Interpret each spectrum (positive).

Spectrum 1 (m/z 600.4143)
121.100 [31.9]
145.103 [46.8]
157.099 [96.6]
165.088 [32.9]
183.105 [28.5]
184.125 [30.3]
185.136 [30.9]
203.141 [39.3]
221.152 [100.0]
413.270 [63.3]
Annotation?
No confident formula. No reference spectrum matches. It comes off at 182 s. Collision energy 20.

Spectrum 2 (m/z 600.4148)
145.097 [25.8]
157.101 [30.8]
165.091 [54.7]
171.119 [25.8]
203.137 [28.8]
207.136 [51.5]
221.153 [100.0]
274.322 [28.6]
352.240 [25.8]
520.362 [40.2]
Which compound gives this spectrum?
By mass alone: 157.101 C12H13+, 145.097 C6H13N2O2+. No confident formula. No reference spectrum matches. It comes off at 184 s. Collision energy 20.

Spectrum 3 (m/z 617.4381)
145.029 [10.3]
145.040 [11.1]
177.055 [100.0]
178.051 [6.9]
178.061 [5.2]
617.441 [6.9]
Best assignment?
[M+H]+ of C37H60O7; a weak lead is COc1cc(C=CC(=O)OCC2COC(=O)CCCCCCCCCCCCCCCCCCCCCCCO2)ccc1O or something close to it. It comes off at 196 s. Collision energy 20.
Structure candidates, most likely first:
- COc1cc(C=CC(=O)OCC2COC(=O)CCCCCCCCCCCCCCCCCCCCCCCO2)ccc1O as [M+H]+: 32%
- COc1cc(C=CC(=O)OCCCCCCCCCCCCCCCCCCCCCCCC(=O)OCC(O)CO)ccc1O as [M+H-H2O]+: 9%
- something else: 59%
Peak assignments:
- m/z 145.029 C9H5O2+
- m/z 177.055 C10H9O3+
- m/z 617.441 C37H61O7+ precursor

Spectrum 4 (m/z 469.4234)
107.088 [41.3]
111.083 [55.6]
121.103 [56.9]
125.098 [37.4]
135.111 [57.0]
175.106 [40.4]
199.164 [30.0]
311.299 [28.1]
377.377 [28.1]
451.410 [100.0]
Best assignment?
No confident formula. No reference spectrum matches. It comes off at 194 s. Collision energy 20.

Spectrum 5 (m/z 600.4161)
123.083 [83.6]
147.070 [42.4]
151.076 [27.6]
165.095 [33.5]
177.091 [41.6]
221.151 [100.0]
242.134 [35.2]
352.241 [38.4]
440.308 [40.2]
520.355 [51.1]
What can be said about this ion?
No confident formula. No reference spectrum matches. It comes off at 188 s. Collision energy 20.

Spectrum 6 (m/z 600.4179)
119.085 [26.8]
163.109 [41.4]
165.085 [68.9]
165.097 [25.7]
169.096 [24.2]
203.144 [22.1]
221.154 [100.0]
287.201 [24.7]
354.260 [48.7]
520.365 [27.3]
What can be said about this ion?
No confident formula. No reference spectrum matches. It comes off at 185 s. Collision energy 20.

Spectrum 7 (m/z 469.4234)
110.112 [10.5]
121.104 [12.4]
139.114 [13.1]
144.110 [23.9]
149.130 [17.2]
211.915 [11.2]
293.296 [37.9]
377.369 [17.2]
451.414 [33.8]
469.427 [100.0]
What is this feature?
Best ion formula, uncertain: C29H57O4+. It comes off at 196 s. Collision energy 20.

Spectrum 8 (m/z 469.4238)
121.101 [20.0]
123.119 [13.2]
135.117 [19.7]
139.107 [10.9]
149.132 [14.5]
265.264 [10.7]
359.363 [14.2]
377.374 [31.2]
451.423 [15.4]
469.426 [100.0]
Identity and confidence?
Best ion formula, uncertain: C29H57O4+. It comes off at 193 s. Collision energy 20.

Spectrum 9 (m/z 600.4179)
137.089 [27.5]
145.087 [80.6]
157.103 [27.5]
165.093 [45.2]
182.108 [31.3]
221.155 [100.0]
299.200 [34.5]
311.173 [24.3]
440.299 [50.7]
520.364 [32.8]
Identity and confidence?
No confident formula. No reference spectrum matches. It comes off at 185 s. Collision energy 20.

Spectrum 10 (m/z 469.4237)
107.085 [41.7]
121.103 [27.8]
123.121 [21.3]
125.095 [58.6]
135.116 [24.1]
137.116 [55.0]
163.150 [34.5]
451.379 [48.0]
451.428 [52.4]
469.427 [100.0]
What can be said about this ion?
Best ion formula, uncertain: C29H57O4+. A better scan would help confirm this. Much of the strong signal is not assigned to this ion. It comes off at 192 s. Collision energy 20.

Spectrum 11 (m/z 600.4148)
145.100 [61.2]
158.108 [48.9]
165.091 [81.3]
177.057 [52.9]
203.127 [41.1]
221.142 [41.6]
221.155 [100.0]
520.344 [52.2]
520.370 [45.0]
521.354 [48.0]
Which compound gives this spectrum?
No confident formula. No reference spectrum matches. It comes off at 184 s. Collision energy 20.

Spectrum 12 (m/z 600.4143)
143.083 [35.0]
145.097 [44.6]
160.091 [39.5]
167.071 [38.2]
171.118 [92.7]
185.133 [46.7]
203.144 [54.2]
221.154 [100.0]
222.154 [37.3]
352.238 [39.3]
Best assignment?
By mass alone: 171.118 C13H15+. No confident formula. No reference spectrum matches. It comes off at 182 s. Collision energy 20.

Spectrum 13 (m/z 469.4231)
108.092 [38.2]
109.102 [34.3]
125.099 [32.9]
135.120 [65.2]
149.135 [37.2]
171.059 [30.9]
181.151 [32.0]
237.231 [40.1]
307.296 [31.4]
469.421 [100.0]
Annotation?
By mass alone: 109.102 C8H13+. No confident formula. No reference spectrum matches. It comes off at 190 s. Collision energy 20.

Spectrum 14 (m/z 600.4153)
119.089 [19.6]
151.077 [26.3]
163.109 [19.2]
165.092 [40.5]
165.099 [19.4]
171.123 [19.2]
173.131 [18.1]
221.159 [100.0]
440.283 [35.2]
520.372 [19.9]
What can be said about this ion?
No confident formula. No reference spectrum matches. It comes off at 186 s. Collision energy 20.

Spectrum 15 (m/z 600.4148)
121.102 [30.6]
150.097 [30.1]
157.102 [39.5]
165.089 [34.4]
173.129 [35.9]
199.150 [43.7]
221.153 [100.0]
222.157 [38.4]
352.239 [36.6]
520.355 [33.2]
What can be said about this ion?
By mass alone: 121.102 C9H13+. No confident formula. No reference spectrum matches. It comes off at 183 s. Collision energy 20.

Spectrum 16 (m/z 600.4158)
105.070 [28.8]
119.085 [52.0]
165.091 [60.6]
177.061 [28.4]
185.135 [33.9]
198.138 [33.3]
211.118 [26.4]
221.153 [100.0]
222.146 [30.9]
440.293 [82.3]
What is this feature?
By mass alone: 119.085 C9H11+, 105.070 C8H9+. No confident formula. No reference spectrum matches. It comes off at 189 s. Collision energy 20.

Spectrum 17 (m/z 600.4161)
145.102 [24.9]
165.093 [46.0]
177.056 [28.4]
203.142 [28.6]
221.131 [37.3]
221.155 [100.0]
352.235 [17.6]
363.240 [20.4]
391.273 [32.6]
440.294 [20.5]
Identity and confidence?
No confident formula. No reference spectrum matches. It comes off at 188 s. Collision energy 20.

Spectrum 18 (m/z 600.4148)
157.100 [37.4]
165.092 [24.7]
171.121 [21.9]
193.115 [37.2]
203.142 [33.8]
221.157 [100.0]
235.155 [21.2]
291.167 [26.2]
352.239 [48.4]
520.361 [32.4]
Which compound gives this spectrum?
No confident formula. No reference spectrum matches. It comes off at 183 s. Collision energy 20.

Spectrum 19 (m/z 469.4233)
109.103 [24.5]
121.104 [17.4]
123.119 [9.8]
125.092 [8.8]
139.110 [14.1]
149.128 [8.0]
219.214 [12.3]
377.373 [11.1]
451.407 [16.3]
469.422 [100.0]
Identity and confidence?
Best ion formula, uncertain: C29H57O4+. A better scan would help confirm this. It comes off at 191 s. Collision energy 20.

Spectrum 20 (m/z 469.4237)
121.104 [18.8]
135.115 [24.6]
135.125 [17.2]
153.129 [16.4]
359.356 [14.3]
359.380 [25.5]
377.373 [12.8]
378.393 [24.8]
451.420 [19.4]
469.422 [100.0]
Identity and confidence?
Best ion formula, uncertain: C29H57O4+. A better scan would help confirm this. Much of the strong signal is not assigned to this ion. It comes off at 192 s. Collision energy 20.

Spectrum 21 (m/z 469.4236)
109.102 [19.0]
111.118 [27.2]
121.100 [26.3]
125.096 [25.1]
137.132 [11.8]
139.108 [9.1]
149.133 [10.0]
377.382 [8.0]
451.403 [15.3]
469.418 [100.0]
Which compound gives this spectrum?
By mass alone: 149.133 C11H17+, 109.102 C8H13+. No confident formula. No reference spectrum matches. It comes off at 193 s. Collision energy 20.

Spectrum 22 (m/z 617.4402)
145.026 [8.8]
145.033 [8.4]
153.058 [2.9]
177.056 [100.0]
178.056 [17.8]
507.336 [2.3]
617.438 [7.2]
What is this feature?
Likely formula C37H62O8 ([M+H-H2O]+, ion C37H61O7+). This ion alone may not settle the call. It comes off at 195 s. Collision energy 20.
Peak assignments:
- m/z 177.056 C10H9O3+
- m/z 617.438 C37H61O7+ precursor

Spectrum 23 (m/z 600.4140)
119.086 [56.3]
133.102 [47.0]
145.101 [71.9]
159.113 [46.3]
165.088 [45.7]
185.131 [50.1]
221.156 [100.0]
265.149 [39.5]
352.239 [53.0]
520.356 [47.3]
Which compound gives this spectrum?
By mass alone: 145.101 C11H13+, 133.102 C10H13+, 119.086 C9H11+. No confident formula. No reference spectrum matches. It comes off at 182 s. Collision energy 20.

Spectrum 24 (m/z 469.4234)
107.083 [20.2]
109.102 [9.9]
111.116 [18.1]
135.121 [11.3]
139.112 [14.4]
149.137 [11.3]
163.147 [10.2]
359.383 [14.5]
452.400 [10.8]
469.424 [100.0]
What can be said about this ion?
Best ion formula, uncertain: C29H57O4+. A better scan would help confirm this. It comes off at 194 s. Collision energy 20.

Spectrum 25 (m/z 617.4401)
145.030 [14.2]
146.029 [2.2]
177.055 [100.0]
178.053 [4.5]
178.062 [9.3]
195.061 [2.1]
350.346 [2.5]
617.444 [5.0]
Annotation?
[M+H]+ of C37H60O7; a weak lead is COc1cc(C=CC(=O)OCC2COC(=O)CCCCCCCCCCCCCCCCCCCCCCCO2)ccc1O or something close to it. It comes off at 194 s. Collision energy 20.
Structure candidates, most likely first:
- COc1cc(C=CC(=O)OCC2COC(=O)CCCCCCCCCCCCCCCCCCCCCCCO2)ccc1O as [M+H]+: 32%
- COc1cc(C=CC(=O)OCCCCCCCCCCCCCCCCCCCCCCCC(=O)OCC(O)CO)ccc1O as [M+H-H2O]+: 9%
- something else: 59%
Peak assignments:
- m/z 177.055 C10H9O3+
- m/z 617.444 C37H61O7+ precursor

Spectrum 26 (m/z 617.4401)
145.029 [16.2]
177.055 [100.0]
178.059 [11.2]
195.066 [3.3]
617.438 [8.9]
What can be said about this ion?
[M+H]+ of C37H60O7; a weak lead is COc1cc(C=CC(=O)OCC2COC(=O)CCCCCCCCCCCCCCCCCCCCCCCO2)ccc1O or something close to it. It comes off at 194 s. Collision energy 20.
Structure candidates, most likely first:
- COc1cc(C=CC(=O)OCC2COC(=O)CCCCCCCCCCCCCCCCCCCCCCCO2)ccc1O as [M+H]+: 32%
- COc1cc(C=CC(=O)OCCCCCCCCCCCCCCCCCCCCCCCC(=O)OCC(O)CO)ccc1O as [M+H-H2O]+: 9%
- something else: 59%
Peak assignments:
- m/z 145.029 C9H5O2+
- m/z 177.055 C10H9O3+
- m/z 617.438 C37H61O7+ precursor

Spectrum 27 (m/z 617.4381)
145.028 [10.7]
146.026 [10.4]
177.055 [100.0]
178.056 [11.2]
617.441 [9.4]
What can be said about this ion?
[M+H]+ of C37H60O7; a weak lead is COc1cc(C=CC(=O)OCC2COC(=O)CCCCCCCCCCCCCCCCCCCCCCCO2)ccc1O or something close to it. It comes off at 197 s. Collision energy 20.
Structure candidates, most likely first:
- COc1cc(C=CC(=O)OCC2COC(=O)CCCCCCCCCCCCCCCCCCCCCCCO2)ccc1O as [M+H]+: 32%
- COc1cc(C=CC(=O)OCCCCCCCCCCCCCCCCCCCCCCCC(=O)OCC(O)CO)ccc1O as [M+H-H2O]+: 9%
- something else: 59%
Peak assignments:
- m/z 145.028 C9H5O2+
- m/z 177.055 C10H9O3+
- m/z 617.441 C37H61O7+ precursor

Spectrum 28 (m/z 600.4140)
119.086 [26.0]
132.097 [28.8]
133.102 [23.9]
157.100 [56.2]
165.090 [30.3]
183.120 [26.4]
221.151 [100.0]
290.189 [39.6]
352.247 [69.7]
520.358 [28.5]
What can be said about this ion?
By mass alone: 133.102 C10H13+, 119.086 C9H11+. No confident formula. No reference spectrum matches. It comes off at 182 s. Collision energy 20.

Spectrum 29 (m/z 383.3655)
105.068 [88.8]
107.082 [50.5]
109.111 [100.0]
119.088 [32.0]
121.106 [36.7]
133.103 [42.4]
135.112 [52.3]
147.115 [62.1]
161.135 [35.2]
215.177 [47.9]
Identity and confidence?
Best ion formula, uncertain: C28H47+. A better scan would help confirm this. Much of the strong signal is not assigned to this ion. It comes off at 195 s. Collision energy 20.

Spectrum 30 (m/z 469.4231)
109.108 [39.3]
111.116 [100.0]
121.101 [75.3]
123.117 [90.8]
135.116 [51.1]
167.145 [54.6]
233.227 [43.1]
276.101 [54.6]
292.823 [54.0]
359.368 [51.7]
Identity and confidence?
Formula candidates: C29H57O4+, score 0.68. The first would be C29H56O4 as [M+H]+. If C29H57O4+: fragment formulas: 359.368 C26H47+, 233.227 C17H29+, 135.116 C10H15+, 123.117 C9H15+, 121.101 C9H13+, 111.116 C8H15+. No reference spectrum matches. It comes off at 191 s. Collision energy 20.

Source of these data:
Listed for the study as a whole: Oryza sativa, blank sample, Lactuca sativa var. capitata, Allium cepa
Instrument: Waters Xevo G2 Q-Tof
Run details: tissue: vegetative shoot apex, leaf; organism: Ananas comosus
Data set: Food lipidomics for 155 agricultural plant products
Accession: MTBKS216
